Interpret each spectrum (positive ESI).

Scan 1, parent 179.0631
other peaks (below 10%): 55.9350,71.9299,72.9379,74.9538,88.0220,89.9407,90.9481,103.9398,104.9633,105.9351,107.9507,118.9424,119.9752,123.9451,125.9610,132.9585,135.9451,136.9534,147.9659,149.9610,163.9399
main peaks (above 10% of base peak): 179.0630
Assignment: Likely inorganic or metal-containing ion. Retention 24.5 min. CE 30.

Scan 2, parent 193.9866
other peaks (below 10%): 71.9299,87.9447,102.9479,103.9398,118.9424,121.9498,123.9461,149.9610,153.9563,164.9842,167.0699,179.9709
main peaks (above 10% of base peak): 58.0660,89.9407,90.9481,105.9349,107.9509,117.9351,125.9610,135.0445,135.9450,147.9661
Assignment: Likely inorganic or metal-containing ion. Retention 24.5 min. CE 30.

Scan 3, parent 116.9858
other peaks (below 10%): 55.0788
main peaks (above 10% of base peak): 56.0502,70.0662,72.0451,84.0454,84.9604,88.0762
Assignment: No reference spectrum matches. Formula: undetermined. Precursor loses CH4O to 84.9604. Retention 24.5 min. CE 30.

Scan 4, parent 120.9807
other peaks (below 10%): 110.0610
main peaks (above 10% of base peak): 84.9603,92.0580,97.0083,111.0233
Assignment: Reads as calcium adduct ion (CaC2H4NONa+). A better scan would help confirm this. Retention 24.5 min. CE 30.

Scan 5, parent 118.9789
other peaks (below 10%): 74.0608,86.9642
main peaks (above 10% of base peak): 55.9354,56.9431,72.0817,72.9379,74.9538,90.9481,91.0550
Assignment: Likely inorganic or metal-containing ion. Retention 24.5 min. CE 30.

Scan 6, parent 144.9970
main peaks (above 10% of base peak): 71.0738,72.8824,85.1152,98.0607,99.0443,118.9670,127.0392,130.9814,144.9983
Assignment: Likely inorganic or metal-containing ion. A better scan would help confirm this. Retention 24.5 min. CE 30.

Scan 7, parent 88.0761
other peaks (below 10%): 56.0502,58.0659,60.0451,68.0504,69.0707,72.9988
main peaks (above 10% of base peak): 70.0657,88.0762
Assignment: The ion is C4H10NO+. Retention 24.5 min. CE 30.
Peaks:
- 88.0762: C4H10NO+ (precursor)
- 70.0657: C4H8N+ (H2O lost)
- 56.0502: C3H6N+ (CH4O lost)
Possible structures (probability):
- Diethanolamine, OCCNCCO as [M+H-H2O]+, p=0.28
- 1,2-dimethylaziridin-2-ol, CN1CC1(C)O as [M+H]+, p=0.05
- 2-(1-Aziridinyl)ethanol, OCCN1CC1 as [M+H]+, p=0.04
- not listed, p=0.63

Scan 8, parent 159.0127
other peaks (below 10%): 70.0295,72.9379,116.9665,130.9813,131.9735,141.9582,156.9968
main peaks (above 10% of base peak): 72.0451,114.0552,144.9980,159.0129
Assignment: Likely inorganic or metal-containing ion. A better scan would help confirm this. Retention 24.5 min. CE 30.

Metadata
Organism or sample type: Homo sapiens
Mass spectrometer: Agilent 6545 QTOF
Sample: genotype: KDM2B knockdown (shKDM2B); material: breast cancer cells; strain: MDA-MB-231; extract: 80% methanol; chromatography: Reversed phase; Agilent InfityLab Poroshell 120 SB-C18 (100 x 2.1mm, 2.7um)
Title: Transcriptional regulation of amino acid metabolism by KDM2B
Accession: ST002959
